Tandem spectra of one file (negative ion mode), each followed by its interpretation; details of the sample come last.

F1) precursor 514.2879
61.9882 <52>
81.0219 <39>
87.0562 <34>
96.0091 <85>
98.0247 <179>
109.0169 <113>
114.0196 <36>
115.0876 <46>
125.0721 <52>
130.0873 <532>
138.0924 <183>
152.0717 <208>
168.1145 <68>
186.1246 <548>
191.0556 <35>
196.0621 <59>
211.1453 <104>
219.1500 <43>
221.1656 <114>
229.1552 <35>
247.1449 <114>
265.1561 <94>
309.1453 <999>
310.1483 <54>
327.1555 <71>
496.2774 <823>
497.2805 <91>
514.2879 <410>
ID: Mass differences fit H2O to 496.2774. Fragments with one fitting formula: 168.1145 C8H14N3O-, 152.0717 C8H10NO2-, 138.0924 C8H12NO-, 130.0873 C6H12NO2-, 125.0721 C6H9N2O-, 98.0247 C4H4NO2-, 96.0091 C4H2NO2-. CE 27.5.

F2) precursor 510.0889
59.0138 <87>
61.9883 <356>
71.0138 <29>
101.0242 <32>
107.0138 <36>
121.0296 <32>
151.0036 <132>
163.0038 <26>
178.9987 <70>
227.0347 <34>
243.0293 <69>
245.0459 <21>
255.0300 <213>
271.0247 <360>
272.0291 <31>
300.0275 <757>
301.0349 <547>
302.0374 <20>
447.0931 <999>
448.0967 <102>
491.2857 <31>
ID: Ion formula probably C21H20NO14-. CE 27.5.
Annotated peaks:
m/z 59.0138 C2H3O2-
m/z 300.0275 C15H8O7-•

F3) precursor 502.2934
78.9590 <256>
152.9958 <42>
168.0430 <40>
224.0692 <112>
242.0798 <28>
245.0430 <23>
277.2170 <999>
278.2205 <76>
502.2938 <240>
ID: C25H45NO7P-; most likely C25H46NO7P as [M-H]-. No structure assigned. CE 27.5.

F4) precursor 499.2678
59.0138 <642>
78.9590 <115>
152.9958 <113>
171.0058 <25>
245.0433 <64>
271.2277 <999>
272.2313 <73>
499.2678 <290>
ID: Tentatively the lipid LPG 16:0;O (C22H45O10P, [M-H]-). CE 27.5.
Annotated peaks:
m/z 59.0138 C2H3O2-
m/z 78.9590 O3P-
m/z 152.9958 C3H6O5P-
m/z 245.0433 C6H14O8P-
m/z 271.2277 C16H31O3-
m/z 499.2678 C22H44O10P- (precursor)

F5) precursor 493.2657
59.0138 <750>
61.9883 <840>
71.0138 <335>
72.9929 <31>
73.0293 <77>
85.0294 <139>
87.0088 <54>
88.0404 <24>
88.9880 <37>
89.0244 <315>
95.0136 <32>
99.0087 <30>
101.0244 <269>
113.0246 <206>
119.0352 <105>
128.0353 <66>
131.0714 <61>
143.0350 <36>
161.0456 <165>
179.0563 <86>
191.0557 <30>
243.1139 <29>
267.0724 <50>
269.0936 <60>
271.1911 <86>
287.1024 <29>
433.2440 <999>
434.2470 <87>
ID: Ion formula C23H41O11-; adduct and structure open. CE 27.5.
Annotated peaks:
m/z 59.0138 C2H3O2-
m/z 71.0138 C3H3O2-
m/z 73.0293 C3H5O2-
m/z 85.0294 C4H5O2-
m/z 87.0088 C3H3O3-
m/z 89.0244 C3H5O3-
m/z 101.0244 C4H5O3-
m/z 113.0246 C5H5O3-
m/z 119.0352 C4H7O4-
m/z 131.0714 C6H11O3-
m/z 161.0456 C6H9O5-
m/z 179.0563 C6H11O6-
m/z 267.0724 C9H15O9-

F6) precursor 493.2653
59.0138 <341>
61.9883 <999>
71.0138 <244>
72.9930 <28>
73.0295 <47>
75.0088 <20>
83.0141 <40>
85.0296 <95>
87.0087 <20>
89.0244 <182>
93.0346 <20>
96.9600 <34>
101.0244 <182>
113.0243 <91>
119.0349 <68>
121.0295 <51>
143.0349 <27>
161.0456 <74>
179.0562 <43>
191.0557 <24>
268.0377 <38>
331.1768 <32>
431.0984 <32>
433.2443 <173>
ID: Ion formula C23H41O11-; adduct and structure open. CE 27.5.
Annotated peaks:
m/z 59.0138 C2H3O2-
m/z 71.0138 C3H3O2-
m/z 73.0295 C3H5O2-
m/z 83.0141 C4H3O2-
m/z 85.0296 C4H5O2-
m/z 89.0244 C3H5O3-
m/z 101.0244 C4H5O3-
m/z 113.0243 C5H5O3-
m/z 119.0349 C4H7O4-
m/z 121.0295 C7H5O2-
m/z 161.0456 C6H9O5-
m/z 179.0562 C6H11O6-
m/z 433.2443 C21H37O9- loss of C2H4O2

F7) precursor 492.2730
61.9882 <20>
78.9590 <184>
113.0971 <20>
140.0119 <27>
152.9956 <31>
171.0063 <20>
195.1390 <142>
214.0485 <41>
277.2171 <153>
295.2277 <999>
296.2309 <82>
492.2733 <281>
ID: Tentatively the lipid LPE 18:2;O (C23H44NO8P, [M-H]-). CE 27.5.
Annotated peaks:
m/z 78.9590 O3P-
m/z 195.1390 C12H19O2-
m/z 214.0485 C5H13NO6P-
m/z 295.2277 C18H31O3- loss of C5H12NO5P
m/z 492.2733 C23H43NO8P- (precursor)

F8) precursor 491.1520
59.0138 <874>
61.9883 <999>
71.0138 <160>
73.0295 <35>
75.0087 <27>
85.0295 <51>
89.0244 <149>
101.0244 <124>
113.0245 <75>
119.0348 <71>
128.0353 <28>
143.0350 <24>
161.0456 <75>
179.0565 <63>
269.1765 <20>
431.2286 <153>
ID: Ranked ion formulas (unconfirmed): C19H27N2O13- (score 0.76, explains 94%). Assuming C19H27N2O13-: main product ions: 179.0565 C6H11O6-, 161.0456 C6H9O5-, 119.0348 C4H7O4-, 113.0245 C5H5O3-, 101.0244 C4H5O3-, 89.0244 C3H5O3-, 85.0295 C4H5O2-, 71.0138 C3H3O2-, 59.0138 C2H3O2-. CE 27.5.

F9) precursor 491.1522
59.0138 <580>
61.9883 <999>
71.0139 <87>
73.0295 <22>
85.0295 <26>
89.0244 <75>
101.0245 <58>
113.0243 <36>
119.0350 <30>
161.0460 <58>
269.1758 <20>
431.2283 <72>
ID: Ranked ion formulas (unconfirmed): C19H27N2O13- (score 0.81, explains 92%). Assuming C19H27N2O13-: fragment formulas: 161.0460 C6H9O5-, 101.0245 C4H5O3-, 89.0244 C3H5O3-, 71.0139 C3H3O2-, 59.0138 C2H3O2-. CE 27.5.

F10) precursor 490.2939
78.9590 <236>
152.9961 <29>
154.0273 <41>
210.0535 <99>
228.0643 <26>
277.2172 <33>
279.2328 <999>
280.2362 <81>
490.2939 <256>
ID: C24H45NO7P-; most likely C24H46NO7P as [M-H]-. No structure assigned. CE 27.5.

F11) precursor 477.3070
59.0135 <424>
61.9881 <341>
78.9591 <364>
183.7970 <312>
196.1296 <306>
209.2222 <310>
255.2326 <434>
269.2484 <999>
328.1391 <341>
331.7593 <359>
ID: Ion formula probably C24H45O9-. Some main peaks are unassigned, so the spectrum may be mixed. CE 27.5.

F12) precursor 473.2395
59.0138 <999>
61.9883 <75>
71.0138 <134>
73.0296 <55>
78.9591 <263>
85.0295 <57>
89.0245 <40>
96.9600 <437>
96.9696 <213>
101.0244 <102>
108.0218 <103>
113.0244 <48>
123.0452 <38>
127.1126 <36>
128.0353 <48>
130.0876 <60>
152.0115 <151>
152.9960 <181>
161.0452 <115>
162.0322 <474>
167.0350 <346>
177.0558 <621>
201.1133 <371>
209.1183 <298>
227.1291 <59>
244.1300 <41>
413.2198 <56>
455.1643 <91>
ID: Ion formula probably C23H37O10-. CE 27.5.
Annotated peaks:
m/z 59.0138 C2H3O2-
m/z 71.0138 C3H3O2-
m/z 73.0296 C3H5O2-
m/z 85.0295 C4H5O2-
m/z 89.0245 C3H5O3-
m/z 101.0244 C4H5O3-
m/z 108.0218 C6H4O2-•
m/z 113.0244 C5H5O3-
m/z 152.0115 C7H4O4-•
m/z 161.0452 C6H9O5-
m/z 162.0322 C9H6O3-•
m/z 167.0350 C8H7O4-
m/z 177.0558 C10H9O3-
m/z 201.1133 C10H17O4-
m/z 209.1183 C12H17O3-
m/z 227.1291 C12H19O4-
m/z 413.2198 C21H33O8- loss of C2H4O2

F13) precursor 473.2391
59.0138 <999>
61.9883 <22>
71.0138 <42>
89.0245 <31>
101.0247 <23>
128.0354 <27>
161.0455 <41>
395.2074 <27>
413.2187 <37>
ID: Ion formula probably C23H37O10-. CE 27.5.
Annotated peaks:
m/z 59.0138 C2H3O2-
m/z 71.0138 C3H3O2-
m/z 161.0455 C6H9O5-

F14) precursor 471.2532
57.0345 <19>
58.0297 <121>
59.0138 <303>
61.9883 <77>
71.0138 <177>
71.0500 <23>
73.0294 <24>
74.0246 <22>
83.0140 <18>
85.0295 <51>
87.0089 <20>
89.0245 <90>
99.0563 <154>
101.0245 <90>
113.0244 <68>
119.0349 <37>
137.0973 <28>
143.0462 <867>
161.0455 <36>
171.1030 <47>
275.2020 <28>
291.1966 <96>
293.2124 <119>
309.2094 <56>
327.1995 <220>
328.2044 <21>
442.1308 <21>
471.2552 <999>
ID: Fragments with one fitting formula: 171.1030 C9H15O3-, 143.0462 C5H7N2O3-, 113.0244 C5H5O3-, 101.0245 C4H5O3-, 99.0563 C4H7N2O-, 89.0245 C3H5O3-, 85.0295 C4H5O2-, 71.0138 C3H3O2-, 59.0138 C2H3O2-, 58.0297 C2H4NO-. CE 27.5.

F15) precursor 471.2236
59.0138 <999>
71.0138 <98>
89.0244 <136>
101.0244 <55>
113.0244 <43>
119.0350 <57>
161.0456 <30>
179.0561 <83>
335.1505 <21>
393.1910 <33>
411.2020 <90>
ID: C23H35O10-; most likely C23H36O10 as [M-H]-. No structure assigned. Likely class: Prenol lipids. CE 27.5.
Annotated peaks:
m/z 59.0138 C2H3O2-
m/z 71.0138 C3H3O2-
m/z 89.0244 C3H5O3-
m/z 101.0244 C4H5O3-
m/z 113.0244 C5H5O3-
m/z 119.0350 C4H7O4-
m/z 179.0561 C6H11O6-

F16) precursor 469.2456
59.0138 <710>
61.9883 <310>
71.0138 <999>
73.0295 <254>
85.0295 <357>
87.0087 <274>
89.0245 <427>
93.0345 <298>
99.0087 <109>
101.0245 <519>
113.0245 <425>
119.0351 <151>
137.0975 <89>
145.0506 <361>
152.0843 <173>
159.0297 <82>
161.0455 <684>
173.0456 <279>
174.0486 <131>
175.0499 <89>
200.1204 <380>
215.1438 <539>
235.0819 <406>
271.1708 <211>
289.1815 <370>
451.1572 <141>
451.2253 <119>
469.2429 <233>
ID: Fragments with one fitting formula: 137.0975 C9H13O-, 113.0245 C5H5O3-, 101.0245 C4H5O3-, 99.0087 C4H3O3-, 93.0345 C6H5O-, 89.0245 C3H5O3-, 87.0087 C3H3O3-, 85.0295 C4H5O2-, 73.0295 C3H5O2-, 71.0138 C3H3O2-, 59.0138 C2H3O2-. Commonly read as 113.0245 (hexuronic acid or hexose fragment), 93.0345 (phenolate), 89.0245 (lactate), though other structures fit. Ranked ion formulas (unconfirmed): C25H33N4O5- (score 0.33, explains 95%). CE 27.5.

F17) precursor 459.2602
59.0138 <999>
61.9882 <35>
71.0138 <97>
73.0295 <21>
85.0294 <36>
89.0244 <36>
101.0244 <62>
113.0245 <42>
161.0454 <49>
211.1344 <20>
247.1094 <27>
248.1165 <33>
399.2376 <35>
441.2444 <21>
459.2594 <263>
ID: C23H39O9-; most likely C23H40O9 as [M-H]-. No structure assigned. CE 27.5.
Annotated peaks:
m/z 59.0138 C2H3O2-
m/z 71.0138 C3H3O2-
m/z 101.0244 C4H5O3-
m/z 113.0245 C5H5O3-
m/z 161.0454 C6H9O5-
m/z 459.2594 C23H39O9- (precursor)

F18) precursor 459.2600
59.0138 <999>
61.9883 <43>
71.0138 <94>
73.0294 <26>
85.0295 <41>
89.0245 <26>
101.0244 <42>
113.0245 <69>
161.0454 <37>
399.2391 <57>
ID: C23H39O9-; most likely C23H40O9 as [M-H]-. No structure assigned. CE 27.5.
Annotated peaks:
m/z 59.0138 C2H3O2-
m/z 71.0138 C3H3O2-
m/z 85.0295 C4H5O2-
m/z 101.0244 C4H5O3-
m/z 113.0245 C5H5O3-
m/z 399.2391 C21H35O7- loss of C2H4O2

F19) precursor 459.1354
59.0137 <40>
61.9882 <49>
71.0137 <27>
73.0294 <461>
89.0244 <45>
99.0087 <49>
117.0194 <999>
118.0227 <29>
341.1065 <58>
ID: Ion formula probably C16H27O15-. CE 27.5.
Annotated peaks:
m/z 59.0137 C2H3O2-
m/z 73.0294 C3H5O2-
m/z 89.0244 C3H5O3-
m/z 99.0087 C4H3O3-
m/z 117.0194 C4H5O4-

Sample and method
Organism listed for the study: Lycium chinense
Mass spectrometer: Q Exactive
Title: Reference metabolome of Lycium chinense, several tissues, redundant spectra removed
